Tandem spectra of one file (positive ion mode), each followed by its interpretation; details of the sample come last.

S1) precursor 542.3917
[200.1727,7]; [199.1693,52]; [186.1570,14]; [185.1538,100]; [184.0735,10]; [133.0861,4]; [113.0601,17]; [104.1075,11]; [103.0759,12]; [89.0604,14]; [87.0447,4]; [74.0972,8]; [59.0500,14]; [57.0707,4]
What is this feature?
Assigned ions: 199.1693 C12H23O2+, 185.1538 C11H21O2+, 113.0601 C6H9O2+, 103.0759 C5H11O2+, 89.0604 C4H9O2+, 59.0500 C3H7O+. [M+NH4]+ of C26H52O10, probably CCCCCCCCC(=O)OCCOCCOCCOCCOCCOCCOCCOCCOC. Likely class: Fatty Acyls. (p = 0.70). RT 898 s.
Ranked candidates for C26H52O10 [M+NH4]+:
- CCCCCCCCC(=O)OCCOCCOCCOCCOCCOCCOCCOCCOC, p=70%
- something else, p=30%

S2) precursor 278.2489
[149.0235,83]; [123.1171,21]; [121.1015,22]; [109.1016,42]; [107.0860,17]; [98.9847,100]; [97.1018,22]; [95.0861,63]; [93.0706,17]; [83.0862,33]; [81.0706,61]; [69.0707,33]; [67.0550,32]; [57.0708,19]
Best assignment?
Fragments: 109.1016 C8H13+, 95.0861 C7H11+, 81.0706 C6H9+, 69.0707 C5H9+. Best ion formula, uncertain: C18H32NO+. (p = 0.88). RT 892 s.

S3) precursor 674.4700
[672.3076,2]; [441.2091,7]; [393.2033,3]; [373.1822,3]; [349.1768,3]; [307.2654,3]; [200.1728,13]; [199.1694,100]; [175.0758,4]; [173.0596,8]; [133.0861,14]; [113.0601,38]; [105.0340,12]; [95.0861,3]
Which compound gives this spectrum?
Fragment formulas: 199.1694 C12H23O2+, 113.0601 C6H9O2+, 105.0340 C7H5O+. Best ion formula, uncertain: C32H68NO13+. (p = 0.51). RT 906 s.

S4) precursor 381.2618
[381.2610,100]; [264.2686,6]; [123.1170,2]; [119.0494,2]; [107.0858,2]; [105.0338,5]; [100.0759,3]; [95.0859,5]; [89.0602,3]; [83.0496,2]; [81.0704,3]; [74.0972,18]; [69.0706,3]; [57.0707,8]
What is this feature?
Likely formula C20H38O5 ([M+Na]+, ion C20H38NaO5+). This ion alone may not settle the call. (p = 0.92). RT 899 s.

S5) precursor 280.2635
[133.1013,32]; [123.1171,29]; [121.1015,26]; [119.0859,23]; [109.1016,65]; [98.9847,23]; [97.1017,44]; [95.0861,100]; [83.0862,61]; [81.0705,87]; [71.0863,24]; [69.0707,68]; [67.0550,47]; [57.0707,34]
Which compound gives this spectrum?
Fragments: 109.1016 C8H13+, 95.0861 C7H11+, 83.0862 C6H11+, 81.0705 C6H9+, 69.0707 C5H9+, 67.0550 C5H7+. Composition C18H34NO+; not identified further. Likely class: Fatty Acyls. (p = 1.00). RT 912 s.

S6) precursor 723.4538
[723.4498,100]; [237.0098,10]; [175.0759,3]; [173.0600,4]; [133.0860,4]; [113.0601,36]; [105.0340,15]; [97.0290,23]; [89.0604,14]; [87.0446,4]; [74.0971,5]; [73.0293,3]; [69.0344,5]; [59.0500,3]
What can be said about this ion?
Best ion formula, uncertain: C34H68NaO14+. This ion alone may not settle the call. (p = 0.68). RT 895 s.

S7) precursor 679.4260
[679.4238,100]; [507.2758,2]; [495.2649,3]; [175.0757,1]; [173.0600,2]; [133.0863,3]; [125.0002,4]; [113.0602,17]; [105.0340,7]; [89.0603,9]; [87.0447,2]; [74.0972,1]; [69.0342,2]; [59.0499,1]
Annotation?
[M+Na]+ of C32H64O13; best candidate, uncertain: CCCCCCCCCC(=O)OCCOCCOCCOCCOCCOCCOCCOCCOCCOCCOCCO. This ion alone may not settle the call. (p = 0.59). RT 903 s.

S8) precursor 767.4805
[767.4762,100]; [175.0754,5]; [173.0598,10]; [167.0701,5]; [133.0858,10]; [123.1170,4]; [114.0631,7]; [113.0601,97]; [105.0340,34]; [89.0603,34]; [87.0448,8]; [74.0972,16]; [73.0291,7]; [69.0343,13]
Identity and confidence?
Low-mass fragments fit 89.0603 C4H9O2+, 87.0448 C4H7O2+, 74.0972 C4H12N+, 73.0291 C3H5O2+, 69.0343 C4H5O+. Commonly read as 89.0603 (polyethylene glycol unit), though other structures fit. No confident formula. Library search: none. RT 890 s.

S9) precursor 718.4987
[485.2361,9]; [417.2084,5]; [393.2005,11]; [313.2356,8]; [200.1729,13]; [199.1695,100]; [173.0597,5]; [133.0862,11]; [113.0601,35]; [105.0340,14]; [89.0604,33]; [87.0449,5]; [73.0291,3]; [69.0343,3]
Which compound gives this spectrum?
Low-mass fragments fit 113.0601 C6H9O2+, 89.0604 C4H9O2+, 87.0449 C4H7O2+. Commonly read as 89.0604 (polyethylene glycol unit), though other structures fit. No confident formula. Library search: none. RT 893 s.

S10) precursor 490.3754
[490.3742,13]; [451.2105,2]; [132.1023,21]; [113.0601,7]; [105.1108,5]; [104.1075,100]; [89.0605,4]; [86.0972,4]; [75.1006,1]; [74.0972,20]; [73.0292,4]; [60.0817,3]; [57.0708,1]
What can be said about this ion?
Likely LDGCC 16:0, CCCCCCCCCCCCCCCC(=O)OCC(O)COC(OCC[N+](C)(C)C)C(=O)[O-] or a close isomer (C26H51NO7, [M+H]+). (p = 0.81). RT 899 s.
Ranked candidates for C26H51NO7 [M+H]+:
- LDGCC 16:0, CCCCCCCCCCCCCCCC(=O)OCC(O)COC(OCC[N+](C)(C)C)C(=O)[O-], p=81%
- something else, p=19%

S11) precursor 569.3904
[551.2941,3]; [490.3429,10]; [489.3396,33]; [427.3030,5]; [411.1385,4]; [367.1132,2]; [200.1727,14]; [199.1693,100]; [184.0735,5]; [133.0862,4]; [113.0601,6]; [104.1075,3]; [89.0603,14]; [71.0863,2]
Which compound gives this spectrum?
Fragment formulas: 199.1693 C12H23O2+, 113.0601 C6H9O2+, 89.0603 C4H9O2+. [M+H]+ of C28H56O11; best candidate, uncertain: CCCCCCCCCC(=O)OCCOCCOCCOCCOCCOCCOCCOCCOCCO. (p = 0.63). RT 910 s.
Ranked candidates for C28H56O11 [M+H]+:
- CCCCCCCCCC(=O)OCCOCCOCCOCCOCCOCCOCCOCCOCCO, p=63%
- something else, p=37%

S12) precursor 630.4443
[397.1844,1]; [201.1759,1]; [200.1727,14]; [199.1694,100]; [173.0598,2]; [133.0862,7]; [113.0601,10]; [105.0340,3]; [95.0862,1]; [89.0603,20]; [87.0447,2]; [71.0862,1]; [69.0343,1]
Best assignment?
Main product ions: 199.1694 C12H23O2+, 89.0603 C4H9O2+. [M+NH4]+ of C30H60O12, probably CCCCCCCCCC(=O)OCCOCCOCCOCCOCCOCCOCCOCCOCCOCCO. Likely class: Fatty Acyls. (p = 0.73). RT 903 s.
Ranked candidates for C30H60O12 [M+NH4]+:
- CCCCCCCCCC(=O)OCCOCCOCCOCCOCCOCCOCCOCCOCCOCCO, p=73%
- something else, p=27%

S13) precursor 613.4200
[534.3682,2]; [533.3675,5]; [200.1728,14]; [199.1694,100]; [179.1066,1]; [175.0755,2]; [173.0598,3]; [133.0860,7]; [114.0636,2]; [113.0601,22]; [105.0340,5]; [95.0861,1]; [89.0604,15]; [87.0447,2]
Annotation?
[M+H]+ of C30H60O12; best candidate, uncertain: CCCCCCCCCC(=O)OCCOCCOCCOCCOCCOCCOCCOCCOCCOCCO. Likely class: Fatty Acyls. (p = 0.67). RT 901 s.
Ranked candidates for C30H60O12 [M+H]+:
- CCCCCCCCCC(=O)OCCOCCOCCOCCOCCOCCOCCOCCOCCOCCO, p=67%
- something else, p=33%

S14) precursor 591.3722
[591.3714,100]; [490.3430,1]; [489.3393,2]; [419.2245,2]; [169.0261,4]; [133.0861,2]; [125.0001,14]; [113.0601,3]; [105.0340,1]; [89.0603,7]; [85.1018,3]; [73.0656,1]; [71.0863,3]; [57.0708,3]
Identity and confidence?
[M+Na]+ of C28H56O11; best candidate, uncertain: CCCCCCCCCC(=O)OCCOCCOCCOCCOCCOCCOCCOCCOCCO. This ion alone may not settle the call. (p = 0.62). RT 910 s.

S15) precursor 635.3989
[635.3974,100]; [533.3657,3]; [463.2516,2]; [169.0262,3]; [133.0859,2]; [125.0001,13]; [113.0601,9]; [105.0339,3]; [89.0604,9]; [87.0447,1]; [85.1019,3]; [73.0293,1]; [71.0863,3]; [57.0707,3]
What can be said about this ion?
[M+Na]+ of C30H60O12; best candidate, uncertain: CCCCCCCCCC(=O)OCCOCCOCCOCCOCCOCCOCCOCCOCCOCCO. This ion alone may not settle the call. (p = 0.58). RT 908 s.

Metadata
Organism: Theonella swinhoei
Instrument: Q Exactive
Sample metadata: strain: yellow chemotype
Title: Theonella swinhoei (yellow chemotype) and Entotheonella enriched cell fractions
